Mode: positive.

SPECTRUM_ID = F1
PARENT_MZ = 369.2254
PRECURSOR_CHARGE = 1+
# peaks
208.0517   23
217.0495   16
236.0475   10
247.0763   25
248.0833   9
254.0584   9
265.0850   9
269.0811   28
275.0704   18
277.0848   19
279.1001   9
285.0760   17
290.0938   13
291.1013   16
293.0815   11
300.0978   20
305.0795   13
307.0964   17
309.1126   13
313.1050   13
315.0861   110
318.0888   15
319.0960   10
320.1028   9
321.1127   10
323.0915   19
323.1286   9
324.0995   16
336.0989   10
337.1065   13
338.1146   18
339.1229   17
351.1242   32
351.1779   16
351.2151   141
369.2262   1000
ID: Tentative composition C18H34NaO6+. May be an in-source fragment. It comes off at 8.7 min.

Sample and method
Species: Solanum lycopersicum
Instrument: Q Exactive
Extract: methanol-water (1:1)
Method: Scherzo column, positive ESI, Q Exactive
Material: Seed
Project: Tomato Endophyte Positive Mode
MassIVE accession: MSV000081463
